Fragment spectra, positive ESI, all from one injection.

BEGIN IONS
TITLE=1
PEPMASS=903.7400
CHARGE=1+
623.551 100
621.532 63
885.799 30
624.501 10
601.580 9 C37H77O5+
603.583 8
622.750 8
602.549 7
604.566 7
625.538 6
605.587 4
886.826 4
END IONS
Likely formula C57H100O6 ([M+Na]+, ion C57H100NaO6+). Likely class: Glycerolipids. A better scan would help confirm this. Confidence 0.92. Retention 27.3 min.

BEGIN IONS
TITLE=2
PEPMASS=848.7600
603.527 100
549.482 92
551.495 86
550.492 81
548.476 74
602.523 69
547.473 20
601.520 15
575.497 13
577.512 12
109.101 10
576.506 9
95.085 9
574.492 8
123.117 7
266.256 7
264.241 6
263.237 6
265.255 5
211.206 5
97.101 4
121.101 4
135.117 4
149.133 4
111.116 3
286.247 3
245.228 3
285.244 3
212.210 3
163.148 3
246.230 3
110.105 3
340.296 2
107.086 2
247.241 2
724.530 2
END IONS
Ion formula C53H100NO6+; adduct and structure open. The selected precursor is its M+2 isotope peak. Retention 27.2 min.

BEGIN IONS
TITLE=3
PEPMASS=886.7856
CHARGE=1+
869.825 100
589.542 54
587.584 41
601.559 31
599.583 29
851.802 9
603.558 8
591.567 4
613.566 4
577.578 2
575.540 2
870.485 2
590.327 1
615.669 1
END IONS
Best ion formula, uncertain: C56H104NO6+. Retention 27.6 min.

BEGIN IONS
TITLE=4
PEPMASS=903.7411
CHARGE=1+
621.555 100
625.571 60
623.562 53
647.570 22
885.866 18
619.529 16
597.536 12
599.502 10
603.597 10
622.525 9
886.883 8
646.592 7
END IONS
Ion formula C57H100NaO6+; adduct and structure open. Likely class: Glycerolipids. A better scan would help confirm this. Confidence 0.97. Retention 27.5 min.

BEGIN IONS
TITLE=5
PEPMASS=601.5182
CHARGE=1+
601.520 100 C39H69O4+ precursor
95.085 37 C7H11+
109.101 25 C8H13+
121.101 20 C9H13+
135.117 19 C10H15+
263.237 17 C18H31O+
123.117 15 C9H15+
265.253 14 C18H33O+
97.101 12 C7H13+
149.133 11 C11H17+
93.070 9 C7H9+
107.086 9 C8H11+
137.133 8 C10H17+
163.148 7 C12H19+
247.242 7 C18H31+
111.117 6 C8H15+
161.133 6 C12H17+
545.493 6 C36H65O3+ (C3H4O lost)
133.101 6 C10H13+
175.148 6 C13H19+
245.227 6 C18H29+
151.148 5 C11H19+
147.117 5 C11H15+
153.128 3 C10H17O+
119.086 3 C9H11+
527.483 3 C36H63O2+ (C3H6O2 lost)
165.164 3 C12H21+
177.164 3 C13H21+
91.054 3 C7H7+
111.081 3 C7H11O+
105.070 3 C8H9+
189.164 2 C14H21+
139.112 2 C9H15O+
97.065 2 C6H9O+
339.290 2 C21H39O3+
125.096 2 C8H13O+
END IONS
Likely formula C39H70O5 ([M+H-H2O]+, ion C39H69O4+). Confidence 0.85. Retention 27.3 min.

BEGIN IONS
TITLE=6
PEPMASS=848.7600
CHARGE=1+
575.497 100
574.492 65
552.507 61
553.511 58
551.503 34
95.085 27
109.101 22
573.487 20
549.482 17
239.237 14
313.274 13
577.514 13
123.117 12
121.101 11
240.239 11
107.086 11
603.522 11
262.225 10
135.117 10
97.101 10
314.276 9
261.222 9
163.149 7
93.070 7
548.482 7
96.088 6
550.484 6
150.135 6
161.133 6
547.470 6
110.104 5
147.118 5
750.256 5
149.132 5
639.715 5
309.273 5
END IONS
Ion formula C53H100NO6+; adduct and structure open. The selected precursor is its M+2 isotope peak. Retention 27.5 min.

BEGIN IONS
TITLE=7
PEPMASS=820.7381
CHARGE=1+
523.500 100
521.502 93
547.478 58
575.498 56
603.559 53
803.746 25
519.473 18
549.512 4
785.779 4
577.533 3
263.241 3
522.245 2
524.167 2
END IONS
Ion formula C51H98NO6+; adduct and structure open. Retention 27.3 min.

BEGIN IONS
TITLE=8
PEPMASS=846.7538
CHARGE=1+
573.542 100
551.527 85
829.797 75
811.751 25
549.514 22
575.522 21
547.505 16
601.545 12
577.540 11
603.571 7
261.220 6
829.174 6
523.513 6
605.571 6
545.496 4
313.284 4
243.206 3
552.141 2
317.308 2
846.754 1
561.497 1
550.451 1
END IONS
Best ion formula, uncertain: C53H100NO6+. Retention 27.5 min.

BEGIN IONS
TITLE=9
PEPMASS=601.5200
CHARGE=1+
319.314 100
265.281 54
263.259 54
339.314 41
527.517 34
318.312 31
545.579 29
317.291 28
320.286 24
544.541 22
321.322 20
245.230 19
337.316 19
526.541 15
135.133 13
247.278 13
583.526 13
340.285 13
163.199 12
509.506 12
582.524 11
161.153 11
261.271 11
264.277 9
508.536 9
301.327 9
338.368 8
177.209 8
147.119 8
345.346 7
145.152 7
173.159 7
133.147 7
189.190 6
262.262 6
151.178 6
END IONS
Best ion formula, uncertain: C39H69O4+. A better scan would help confirm this. Retention 27.4 min.

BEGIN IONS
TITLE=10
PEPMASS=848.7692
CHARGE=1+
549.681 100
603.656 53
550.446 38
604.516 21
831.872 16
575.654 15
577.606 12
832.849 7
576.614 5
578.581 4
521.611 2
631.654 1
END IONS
Best ion formula, uncertain: C53H102NO6+. Retention 27.7 min.

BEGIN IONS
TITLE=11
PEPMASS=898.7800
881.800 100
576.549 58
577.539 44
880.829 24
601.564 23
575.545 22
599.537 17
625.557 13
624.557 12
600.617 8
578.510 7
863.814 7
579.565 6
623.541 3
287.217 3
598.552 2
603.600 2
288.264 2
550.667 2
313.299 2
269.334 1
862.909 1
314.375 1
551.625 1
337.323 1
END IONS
Best ion formula, uncertain: C57H104NO6+. A better scan would help confirm this. Retention 27.2 min.

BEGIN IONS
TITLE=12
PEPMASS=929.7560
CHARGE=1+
647.592 100 C40H80NaO4+
625.612 73 C40H81O4+
673.594 10 C47H77O2+
648.612 8
911.909 7
626.617 6
606.632 6
603.606 5
605.652 4
599.581 4
649.611 4
597.566 4
607.653 4
END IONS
Likely formula C59H102O6 ([M+Na]+, ion C59H102NaO6+). Likely class: Glycerolipids. A better scan would help confirm this. Confidence 0.90. Retention 27.6 min.

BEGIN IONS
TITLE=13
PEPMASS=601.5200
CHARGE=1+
601.519 100 C39H69O4+ precursor
95.085 62 C7H11+
109.101 41 C8H13+
121.101 37 C9H13+
135.117 33 C10H15+
123.117 22 C9H15+
263.238 21 C18H31O+
93.070 20 C7H9+
149.133 19 C11H17+
97.101 17 C7H13+
107.086 17 C8H11+
265.253 16 C18H33O+
163.148 12 C12H19+
137.133 11 C10H17+
133.101 11 C10H13+
161.133 10 C12H17+
247.243 10 C18H31+
111.117 9 C8H15+
147.117 9 C11H15+
175.149 8 C13H19+
119.086 7 C9H11+
151.148 7 C11H19+
91.054 6 C7H7+
245.227 6 C18H29+
105.070 6 C8H9+
165.164 5 C12H21+
153.128 5 C10H17O+
111.081 4 C7H11O+
177.164 4 C13H21+
545.493 4 C36H65O3+ (C3H4O lost)
96.089 4
97.065 3 C6H9O+
139.112 3 C9H15O+
261.222 3 C18H29O+
189.164 3 C14H21+
136.120 3
END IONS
Likely formula C39H70O5 ([M+H-H2O]+, ion C39H69O4+). Confidence 0.84. Retention 27.4 min.

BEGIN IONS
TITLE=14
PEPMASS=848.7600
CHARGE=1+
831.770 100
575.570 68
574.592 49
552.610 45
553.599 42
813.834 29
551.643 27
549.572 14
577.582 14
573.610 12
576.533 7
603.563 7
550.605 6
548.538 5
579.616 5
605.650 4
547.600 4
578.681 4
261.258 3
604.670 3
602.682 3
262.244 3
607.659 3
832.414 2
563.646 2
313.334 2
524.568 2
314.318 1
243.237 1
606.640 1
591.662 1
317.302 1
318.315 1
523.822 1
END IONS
Best ion formula, uncertain: C53H100NO6+. The selected precursor is its M+2 isotope peak. Retention 27.5 min.

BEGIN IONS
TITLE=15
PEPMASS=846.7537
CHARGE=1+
829.790 100
601.596 88 C41H77O2+
549.527 75 C36H69O3+
573.550 73 C38H71NO2+•
547.543 57 C37H71O2+
551.548 34
811.826 22
575.526 17 C34H71O6+
603.561 8
577.567 5
261.250 3
313.305 2
523.522 2
545.536 2
317.324 1
629.647 1
END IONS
Ion formula C53H100NO6+; adduct and structure open. Likely class: Glycerolipids. A better scan would help confirm this. Confidence 0.98. Retention 27.4 min.

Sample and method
Species: Homo sapiens
MS platform: LTQ Velos ETD
Method: LC-MS/MS lipidomics, positive mode
Material: blood plasma
Project: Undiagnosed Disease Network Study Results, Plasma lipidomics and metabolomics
